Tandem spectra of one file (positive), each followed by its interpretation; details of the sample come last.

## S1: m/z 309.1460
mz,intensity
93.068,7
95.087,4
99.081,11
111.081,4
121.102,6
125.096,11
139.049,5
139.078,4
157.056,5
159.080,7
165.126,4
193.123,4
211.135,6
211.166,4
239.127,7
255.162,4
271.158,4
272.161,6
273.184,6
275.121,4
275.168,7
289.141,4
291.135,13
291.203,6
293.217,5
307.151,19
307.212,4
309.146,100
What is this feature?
Ion formula probably C15H21N2O5+. The call may need more than this one scan. Retention 3.0 min.

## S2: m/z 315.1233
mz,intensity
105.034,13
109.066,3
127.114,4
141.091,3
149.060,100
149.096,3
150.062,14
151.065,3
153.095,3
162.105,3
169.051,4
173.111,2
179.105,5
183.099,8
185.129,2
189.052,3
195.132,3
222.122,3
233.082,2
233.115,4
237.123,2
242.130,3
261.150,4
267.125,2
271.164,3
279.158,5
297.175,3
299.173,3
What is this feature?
Likely formula C18H18O5 ([M+H]+, ion C18H19O5+). A better scan would help confirm this. Confidence 0.75. Retention 3.1 min.
Ranked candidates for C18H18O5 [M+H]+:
Diethylene glycol dibenzoate, O=C(OCCOCCOC(=O)c1ccccc1)c1ccccc1 0.33
something else 0.67
Annotated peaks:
105.034 C7H5O+
149.060 C9H9O2+ (loss of C9H10O3)

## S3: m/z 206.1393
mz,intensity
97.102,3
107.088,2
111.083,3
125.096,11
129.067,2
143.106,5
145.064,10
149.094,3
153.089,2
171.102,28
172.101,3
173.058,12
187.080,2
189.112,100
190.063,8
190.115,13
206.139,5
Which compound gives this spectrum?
Likely Azelaic acid, O=C(O)CCCCCCCC(=O)O (C9H16O4, [M+NH4]+). Likely class: Fatty Acyls. Confidence 0.84. Retention 3.1 min.
Ranked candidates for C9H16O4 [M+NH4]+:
Azelaic acid, O=C(O)CCCCCCCC(=O)O 0.84
something else 0.16
Annotated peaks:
125.096 C8H13O+ (loss of CH7NO3)
143.106 C8H15O2+ (*CCCCCCCC(=O)O)
171.102 C9H15O3+ (loss of H2O + NH3)
189.112 C9H17O4+ (loss of NH3)
206.139 C9H20NO4+ (precursor)

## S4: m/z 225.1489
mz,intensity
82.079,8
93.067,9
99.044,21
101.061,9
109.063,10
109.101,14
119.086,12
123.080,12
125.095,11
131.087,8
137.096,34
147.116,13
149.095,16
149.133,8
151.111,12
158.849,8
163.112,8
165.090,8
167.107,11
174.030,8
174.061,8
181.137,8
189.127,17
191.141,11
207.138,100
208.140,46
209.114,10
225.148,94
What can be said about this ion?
Likely formula C13H20O3 ([M+H]+, ion C13H21O3+). Confidence 0.86. Retention 3.1 min.
Annotated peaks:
99.044 C5H7O2+ (loss of C8H14O)
109.101 C8H13+ (loss of C5H8O3)
119.086 C9H11+ (loss of C4H10O3)
123.080 C8H11O+ (loss of C5H10O2)
125.095 C8H13O+ (loss of C5H8O2)
137.096 C9H13O+ (loss of C4H8O2)
149.133 C11H17+ (loss of C2H4O3)
151.111 C10H15O+ (loss of C3H6O2)
163.112 C11H15O+ (loss of C2H6O2)
167.107 C10H15O2+ (loss of C3H6O)
189.127 C13H17O+ (loss of 2 H2O)
207.138 C13H19O2+ (loss of H2O)
225.148 C13H21O3+ (precursor)

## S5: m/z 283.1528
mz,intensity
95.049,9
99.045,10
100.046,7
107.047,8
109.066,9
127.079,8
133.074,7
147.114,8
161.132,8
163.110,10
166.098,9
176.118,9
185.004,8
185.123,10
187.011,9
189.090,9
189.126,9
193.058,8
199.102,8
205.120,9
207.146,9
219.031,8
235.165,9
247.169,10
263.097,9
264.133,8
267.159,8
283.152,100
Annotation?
Ion formula probably C15H23O5+. A better scan would help confirm this. Retention 3.2 min.

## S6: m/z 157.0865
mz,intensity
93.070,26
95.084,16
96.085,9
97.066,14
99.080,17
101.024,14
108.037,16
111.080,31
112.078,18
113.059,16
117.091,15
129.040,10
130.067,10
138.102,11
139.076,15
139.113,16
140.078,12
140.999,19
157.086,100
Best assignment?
The ion is C8H13O3+. Retention 3.5 min.

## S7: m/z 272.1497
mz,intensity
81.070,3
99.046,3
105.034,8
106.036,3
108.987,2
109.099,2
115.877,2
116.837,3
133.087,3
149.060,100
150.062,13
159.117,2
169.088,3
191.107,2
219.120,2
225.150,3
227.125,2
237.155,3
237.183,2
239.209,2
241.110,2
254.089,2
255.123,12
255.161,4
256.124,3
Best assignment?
Likely 2-[2-(2-hydroxyethoxy)ethoxy]ethyl benzoate, O=C(OCCOCCOCCO)c1ccccc1 (C13H18O5, [M+NH4]+). Likely class: Benzene and substituted derivatives. Confidence 0.71. Retention 3.5 min.
Ranked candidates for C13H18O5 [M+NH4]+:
2-[2-(2-hydroxyethoxy)ethoxy]ethyl benzoate, O=C(OCCOCCOCCO)c1ccccc1 0.71
something else 0.29
Annotated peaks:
105.034 C7H5O+ benzoyl
149.060 C9H9O2+ (*CCOC(=O)c1ccccc1)
255.123 C13H19O5+ (loss of NH3)

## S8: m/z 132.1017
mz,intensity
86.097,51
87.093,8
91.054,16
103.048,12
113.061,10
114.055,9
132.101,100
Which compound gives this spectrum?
Likely formula C6H13NO2 ([M+H]+, ion C6H14NO2+). Retention 3.6 min.

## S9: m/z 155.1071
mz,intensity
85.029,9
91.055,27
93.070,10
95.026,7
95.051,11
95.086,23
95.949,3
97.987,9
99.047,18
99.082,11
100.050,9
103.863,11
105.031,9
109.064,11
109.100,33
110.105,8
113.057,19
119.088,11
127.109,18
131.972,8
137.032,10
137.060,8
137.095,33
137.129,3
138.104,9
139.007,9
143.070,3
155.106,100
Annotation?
The ion is C9H15O2+. Retention 3.7 min.

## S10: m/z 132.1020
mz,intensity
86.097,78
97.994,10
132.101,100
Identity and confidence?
Tentatively Leucine, CC(C)CC(N)C(=O)O or a related isomer (C6H13NO2, [M+H]+). Likely class: Carboxylic acids and derivatives. A better scan would help confirm this. Confidence 0.57. Retention 3.7 min.
Ranked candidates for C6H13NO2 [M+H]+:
Leucine, CC(C)CC(N)C(=O)O 0.57
Isoleucine, CCC(C)C(N)C(=O)O 0.06
something else 0.37
Annotated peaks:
86.097 C5H12N+ (loss of CH2O2)
132.101 C6H14NO2+ (precursor)

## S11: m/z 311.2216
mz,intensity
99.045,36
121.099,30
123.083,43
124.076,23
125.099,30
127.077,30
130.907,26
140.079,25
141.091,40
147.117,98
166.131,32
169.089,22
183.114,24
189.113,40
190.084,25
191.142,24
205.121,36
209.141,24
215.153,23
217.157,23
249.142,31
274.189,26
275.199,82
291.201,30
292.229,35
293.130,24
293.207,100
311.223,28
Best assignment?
Likely formula C18H30O4 ([M+H]+, ion C18H31O4+). Retention 3.7 min.

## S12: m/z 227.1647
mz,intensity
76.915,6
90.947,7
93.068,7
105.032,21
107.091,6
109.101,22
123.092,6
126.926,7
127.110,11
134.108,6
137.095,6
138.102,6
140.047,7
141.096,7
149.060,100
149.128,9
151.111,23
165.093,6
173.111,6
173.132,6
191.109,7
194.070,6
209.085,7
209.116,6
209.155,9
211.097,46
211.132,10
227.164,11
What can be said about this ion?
Ion formula probably C13H23O3+. Much of the strong signal is not assigned to this ion. Retention 3.7 min.

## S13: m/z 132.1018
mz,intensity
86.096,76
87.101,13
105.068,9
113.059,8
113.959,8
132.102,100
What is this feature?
Tentatively Leucine, CC(C)CC(N)C(=O)O or a related isomer (C6H13NO2, [M+H]+). Likely class: Carboxylic acids and derivatives. Confidence 0.61. Retention 3.7 min.
Ranked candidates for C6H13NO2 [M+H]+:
Leucine, CC(C)CC(N)C(=O)O 0.61
Isoleucine, CCC(C)C(N)C(=O)O 0.07
something else 0.32
Annotated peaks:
86.096 C5H12N+ (loss of CH2O2)
132.102 C6H14NO2+ (precursor)

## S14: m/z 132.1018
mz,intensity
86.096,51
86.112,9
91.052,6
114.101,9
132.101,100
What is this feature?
Likely formula C6H13NO2 ([M+H]+, ion C6H14NO2+). Likely class: Carboxylic acids and derivatives. Confidence 0.83. Retention 3.7 min.
Ranked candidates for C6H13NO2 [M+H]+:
Leucine, CC(C)CC(N)C(=O)O 0.32
Isoleucine, CCC(C)C(N)C(=O)O 0.07
something else 0.61
Annotated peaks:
86.096 C5H12N+ (loss of CH2O2)
132.101 C6H14NO2+ (precursor)

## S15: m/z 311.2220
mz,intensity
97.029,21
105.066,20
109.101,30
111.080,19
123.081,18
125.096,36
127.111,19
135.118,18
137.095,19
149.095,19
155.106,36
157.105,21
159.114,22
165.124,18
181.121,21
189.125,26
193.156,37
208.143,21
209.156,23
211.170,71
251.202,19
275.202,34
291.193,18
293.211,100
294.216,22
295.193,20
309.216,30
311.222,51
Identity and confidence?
The ion is C18H31O4+. A better scan would help confirm this. Retention 3.8 min.

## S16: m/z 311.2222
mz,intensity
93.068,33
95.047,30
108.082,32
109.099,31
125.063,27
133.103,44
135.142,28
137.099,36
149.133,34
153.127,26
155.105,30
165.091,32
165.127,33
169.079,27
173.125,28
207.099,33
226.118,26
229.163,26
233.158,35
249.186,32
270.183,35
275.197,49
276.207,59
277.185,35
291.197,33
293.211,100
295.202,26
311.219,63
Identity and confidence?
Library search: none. Formula: undetermined. Precursor loses H2O to 293.211. Fragments with one fitting formula: 149.133 C11H17+. Retention 4.5 min.

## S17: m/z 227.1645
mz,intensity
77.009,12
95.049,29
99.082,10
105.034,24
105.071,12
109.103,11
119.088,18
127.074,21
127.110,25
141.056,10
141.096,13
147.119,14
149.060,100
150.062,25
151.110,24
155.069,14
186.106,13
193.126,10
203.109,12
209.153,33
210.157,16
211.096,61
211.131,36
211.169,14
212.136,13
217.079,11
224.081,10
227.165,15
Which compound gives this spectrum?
Ion formula probably C13H23O3+. Much of the strong signal is not assigned to this ion. Retention 4.5 min.

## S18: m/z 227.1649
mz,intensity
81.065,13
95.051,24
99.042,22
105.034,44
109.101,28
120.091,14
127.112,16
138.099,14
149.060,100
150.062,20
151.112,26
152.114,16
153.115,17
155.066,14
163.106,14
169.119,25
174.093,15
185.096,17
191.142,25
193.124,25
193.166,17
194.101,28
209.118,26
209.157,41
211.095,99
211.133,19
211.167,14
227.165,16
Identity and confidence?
Ion formula probably C13H23O3+. Much of the strong signal is not assigned to this ion. Retention 4.5 min.

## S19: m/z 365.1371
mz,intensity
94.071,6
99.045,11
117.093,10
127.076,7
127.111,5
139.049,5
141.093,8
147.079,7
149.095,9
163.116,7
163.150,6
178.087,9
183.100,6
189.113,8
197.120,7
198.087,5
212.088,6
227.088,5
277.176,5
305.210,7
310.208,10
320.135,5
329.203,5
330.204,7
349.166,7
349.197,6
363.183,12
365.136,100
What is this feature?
Ion formula probably C20H22NaO5+. Another ion of the same compound would help confirm this. Retention 4.6 min.

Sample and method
Sample origin: Homo sapiens
Instrument: maXis
Preparation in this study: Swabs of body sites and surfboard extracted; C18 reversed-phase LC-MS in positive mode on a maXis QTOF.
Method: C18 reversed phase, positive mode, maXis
Material: skin swab: Hand
Title: Surferbiome Ireland
